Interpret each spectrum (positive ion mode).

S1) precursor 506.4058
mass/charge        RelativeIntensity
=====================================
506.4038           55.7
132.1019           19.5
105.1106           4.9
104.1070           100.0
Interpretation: Small ions: 104.1070 C5H14NO+. Possible markers: 104.1070 (choline). Formula candidates: C27H56NO7+, score 0.52. Retention 13.4 min.

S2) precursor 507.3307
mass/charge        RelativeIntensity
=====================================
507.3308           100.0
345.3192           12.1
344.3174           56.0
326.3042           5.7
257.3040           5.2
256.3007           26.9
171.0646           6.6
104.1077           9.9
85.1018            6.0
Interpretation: Small ions: 104.1077 C5H14NO+, 85.1018 C6H13+. Possible markers: 104.1077 (choline). Retention 13.9 min.

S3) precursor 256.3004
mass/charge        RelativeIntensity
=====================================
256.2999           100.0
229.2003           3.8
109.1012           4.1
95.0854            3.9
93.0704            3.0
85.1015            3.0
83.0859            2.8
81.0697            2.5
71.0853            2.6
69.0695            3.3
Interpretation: Composition C17H38N+; not identified further. Retention 14.6 min.

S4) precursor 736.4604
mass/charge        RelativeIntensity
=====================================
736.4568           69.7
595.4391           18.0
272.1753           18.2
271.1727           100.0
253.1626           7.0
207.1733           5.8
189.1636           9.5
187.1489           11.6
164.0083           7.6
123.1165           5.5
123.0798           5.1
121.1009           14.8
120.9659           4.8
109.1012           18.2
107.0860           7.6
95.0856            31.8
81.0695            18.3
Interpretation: Losses from the precursor: C2H8NO4P to 595.4391. Small ions: 123.1165 C9H15+, 121.1009 C9H13+, 109.1012 C8H13+, 107.0860 C8H11+, 95.0856 C7H11+, 81.0695 C6H9+. Retention 15.2 min.

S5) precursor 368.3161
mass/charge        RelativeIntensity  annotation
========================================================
368.3151           23.1               C22H42NO3+ precursor
322.3106           7.6                C21H40NO+ loss of CH2O2
299.7318           3.0
299.2308           13.6
273.1870           5.3
142.0267           3.4
135.1168           6.8                C10H15+
133.1050           4.8
132.1017           83.2               C6H14NO2+
121.1008           6.9                C9H13+
119.0885           3.9
118.0861           66.6               C5H12NO2+
109.1016           4.3                C8H13+
107.0855           3.9
97.1011            7.1                C7H13+
95.0855            9.0                C7H11+
93.0698            4.6                C7H9+
87.0990            4.6
86.0963            100.0              C5H12N+
83.0854            9.7                C6H11+
81.0695            10.2               C6H9+
79.0534            4.5                C6H7+
72.0803            47.9               C4H10N+
69.0696            5.1                C5H9+
Interpretation: A weak lead: FA 16:1 amide of leucine, C22H41NO3, [M+H]+. Retention 15.8 min.

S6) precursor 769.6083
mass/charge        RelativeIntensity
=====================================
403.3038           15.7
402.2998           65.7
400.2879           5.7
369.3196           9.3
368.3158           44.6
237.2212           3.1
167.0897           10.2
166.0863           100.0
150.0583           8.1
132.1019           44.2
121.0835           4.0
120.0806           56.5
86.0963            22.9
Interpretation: Small ions: 120.0806 C8H10N+, 86.0963 C5H12N+. Possible markers: 120.0806 (phenylalanine immonium), 86.0963 (leucine or isoleucine immonium). Retention 15.7 min.

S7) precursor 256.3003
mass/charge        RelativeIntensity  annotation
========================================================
256.2998           100.0              C17H38N+ precursor
95.0853            3.0
85.1015            2.6                C6H13+ loss of C11H25N
83.0855            2.5                C6H11+ loss of C11H27N
Interpretation: Composition C17H38N+; not identified further. Retention 14.6 min.

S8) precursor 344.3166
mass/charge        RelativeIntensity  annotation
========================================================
344.3161           100.0              C20H42NO3+ precursor
256.2998           10.3               C17H38N+ loss of C3H4O3
120.0665           9.7                C4H10NO3+
102.0558           6.3                C4H8NO2+
85.1017            6.8                C6H13+
71.0854            3.6                C5H11+
Interpretation: Likely formula C20H41NO3 ([M+H]+, ion C20H42NO3+). Retention 13.8 min.

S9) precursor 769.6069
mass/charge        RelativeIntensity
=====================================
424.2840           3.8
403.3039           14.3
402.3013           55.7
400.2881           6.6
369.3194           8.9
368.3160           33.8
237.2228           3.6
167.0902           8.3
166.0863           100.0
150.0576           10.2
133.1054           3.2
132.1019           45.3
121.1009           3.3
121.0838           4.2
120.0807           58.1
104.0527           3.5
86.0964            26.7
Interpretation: Small ions: 120.0807 C8H10N+, 86.0964 C5H12N+. Possible markers: 120.0807 (phenylalanine immonium), 86.0964 (leucine or isoleucine immonium). Retention 15.7 min.

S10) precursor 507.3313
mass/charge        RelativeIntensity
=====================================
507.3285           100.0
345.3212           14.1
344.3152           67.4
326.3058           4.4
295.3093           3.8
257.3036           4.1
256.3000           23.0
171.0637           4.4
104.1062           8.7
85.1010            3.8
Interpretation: Small ions: 104.1062 C5H14NO+, 85.1010 C6H13+. Retention 13.9 min.

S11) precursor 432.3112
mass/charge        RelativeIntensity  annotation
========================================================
432.3096           9.1                C26H42NO4+ precursor
386.3045           3.3
183.0838           7.0
182.0814           100.0              C9H12NO3+
165.0546           42.5               C9H9O3+
147.0448           8.7                C9H7O2+
137.0796           8.7
136.0756           96.4               C8H10NO+
123.0442           15.6               C7H7O2+
119.0486           10.5               C8H7O+
91.0541            6.7                C7H7+
Interpretation: Likely the lipid FA 17:1 amide of tyrosine (C26H41NO4, [M+H]+). Retention 14.7 min.

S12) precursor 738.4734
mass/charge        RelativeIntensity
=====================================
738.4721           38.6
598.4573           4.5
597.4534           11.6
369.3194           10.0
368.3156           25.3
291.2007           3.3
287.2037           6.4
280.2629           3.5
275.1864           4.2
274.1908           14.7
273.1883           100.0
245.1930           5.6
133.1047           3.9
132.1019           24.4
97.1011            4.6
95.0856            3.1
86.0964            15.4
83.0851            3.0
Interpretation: Losses from the precursor: C2H8NO4P to 597.4534. Small ions: 86.0964 C5H12N+. Possible markers: 86.0964 (leucine or isoleucine immonium). Retention 15.6 min.

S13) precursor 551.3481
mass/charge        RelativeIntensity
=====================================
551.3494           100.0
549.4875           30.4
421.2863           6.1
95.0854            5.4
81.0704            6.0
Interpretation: Composition C28H52N2NaO5S+; not identified further. Another ion of the same compound would help confirm this. Retention 15.7 min.

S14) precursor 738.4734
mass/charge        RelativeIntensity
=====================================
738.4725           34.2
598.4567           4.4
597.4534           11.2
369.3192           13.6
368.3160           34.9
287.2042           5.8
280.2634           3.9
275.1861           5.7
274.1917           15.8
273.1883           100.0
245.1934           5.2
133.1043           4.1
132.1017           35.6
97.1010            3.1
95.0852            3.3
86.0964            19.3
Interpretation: Losses from the precursor: C2H8NO4P to 597.4534. Small ions: 86.0964 C5H12N+. Possible markers: 86.0964 (leucine or isoleucine immonium). Retention 15.6 min.

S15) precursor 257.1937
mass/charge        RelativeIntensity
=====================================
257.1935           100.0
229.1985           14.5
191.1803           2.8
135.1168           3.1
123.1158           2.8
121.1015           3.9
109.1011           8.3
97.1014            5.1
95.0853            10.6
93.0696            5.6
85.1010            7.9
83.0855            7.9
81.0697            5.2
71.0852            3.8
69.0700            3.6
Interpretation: Losses from the precursor: CO to 229.1985. Formula candidates: C15H29OS+, score 0.86. If C15H29OS+: fragment formulas: 229.1985 C14H29S+, 191.1803 C14H23+, 135.1168 C10H15+, 123.1158 C9H15+, 121.1015 C9H13+, 109.1011 C8H13+, 97.1014 C7H13+, 95.0853 C7H11+, 93.0696 C7H9+, 85.1010 C6H13+, 83.0855 C6H11+, 81.0697 C6H9+, 71.0852 C5H11+, 69.0700 C5H9+. Retention 14.6 min.

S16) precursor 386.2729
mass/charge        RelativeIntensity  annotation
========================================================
386.2743           13.4               C21H40NO3S+ precursor
338.2690           9.2                C20H36NO3+ loss of CH4S
166.0857           17.8               C9H12NO2+
151.0611           9.6
150.0584           100.0              C5H12NO2S+
135.1170           4.3                C10H15+
133.0318           36.8               C5H9O2S+
121.1006           5.1                C9H13+
120.0805           21.5               C8H10N+
104.0528           65.7               C4H10NS+
102.0547           8.8                C4H8NO2+
95.0852            5.0                C7H11+
81.0702            4.7                C6H9+
Interpretation: Likely the lipid FA 16:1 amide of methionine (C21H39NO3S, [M+H]+). Retention 14.9 min.

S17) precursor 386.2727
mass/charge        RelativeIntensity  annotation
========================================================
386.2720           9.4                C21H40NO3S+ precursor
338.2682           8.7                C20H36NO3+ loss of CH4S
166.0865           16.7               C9H12NO2+
151.0613           5.1
150.0583           100.0              C5H12NO2S+
133.0319           28.9               C5H9O2S+
121.1014           3.9
120.0811           23.9               C8H10N+
104.0529           48.9               C4H10NS+
102.0546           4.6                C4H8NO2+
95.0850            3.5
81.0701            3.5
Interpretation: Likely the lipid FA 16:1 amide of methionine (C21H39NO3S, [M+H]+). Retention 15.0 min.

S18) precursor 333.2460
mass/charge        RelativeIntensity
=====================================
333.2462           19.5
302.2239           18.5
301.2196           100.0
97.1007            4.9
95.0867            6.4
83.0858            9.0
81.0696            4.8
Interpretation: Losses from the precursor: CH4O to 301.2196. Small ions: 95.0867 C7H11+, 83.0858 C6H11+. Formula candidates: C18H37O3S+, score 0.44. Retention 13.6 min.

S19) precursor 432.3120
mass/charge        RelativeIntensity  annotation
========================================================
432.3100           16.0               C26H42NO4+ precursor
183.0850           8.5
182.0812           100.0              C9H12NO3+
166.0580           5.1
165.0549           42.7               C9H9O3+
147.0437           7.3                C9H7O2+
137.0792           10.5
136.0758           87.9               C8H10NO+
123.0439           15.7               C7H7O2+
119.0492           9.5                C8H7O+
95.0859            4.3                C7H11+
91.0547            8.4                C7H7+
Interpretation: Likely the lipid FA 17:1 amide of tyrosine (C26H41NO4, [M+H]+). Retention 14.7 min.

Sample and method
Source: Pseudoalteromonas
Acquired on: impact II
Preparation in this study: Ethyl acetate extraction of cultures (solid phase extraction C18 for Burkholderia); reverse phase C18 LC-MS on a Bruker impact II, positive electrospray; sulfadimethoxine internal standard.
Extract: dried (lyophilized) material
Material: bacterial culture from coral isolate
